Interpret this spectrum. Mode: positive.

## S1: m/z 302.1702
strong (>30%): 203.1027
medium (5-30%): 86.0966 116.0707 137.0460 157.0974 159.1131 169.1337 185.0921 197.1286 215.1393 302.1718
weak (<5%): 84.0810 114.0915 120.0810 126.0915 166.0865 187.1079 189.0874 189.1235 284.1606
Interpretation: Likely formula C13H23N3O5 ([M+H]+, ion C13H24N3O5+). Confidence 0.72. Observed at 33 s.
Peak assignments: 84.0810 C5H10N+; 86.0966 C5H12N+; 114.0915 C6H12NO+; 116.0707 C5H10NO2+; 120.0810 C8H10N+; 126.0915 C7H12NO+; 157.0974 C7H13N2O2+; 159.1131 C7H15N2O2+; 169.1337 C9H17N2O+; 185.0921 C8H13N2O3+; 189.1235 C8H17N2O3+; 197.1286 C10H17N2O2+; 203.1027 C8H15N2O4+; 215.1393 C10H19N2O3+; 302.1718 C13H24N3O5+ precursor
Candidates for C13H23N3O5 [M+H]+, with the chance of each: 0.14 Val-Ser-Pro, CC(C)C(N)C(=O)NC(CO)C(=O)N1CCCC1C(=O)O; 0.08 Val-Pro-Ser, CC(C)C(N)C(=O)N1CCCC1C(=O)NC(CO)C(=O)O; 0.78 other

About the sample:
Organism or sample type: Bacillus subtilis
Instrument: Q Exactive
Preparation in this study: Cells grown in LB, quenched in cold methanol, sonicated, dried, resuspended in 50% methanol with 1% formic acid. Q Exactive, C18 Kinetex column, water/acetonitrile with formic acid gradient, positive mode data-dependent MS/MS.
Data set: Bacillus-Fungus interaction IV
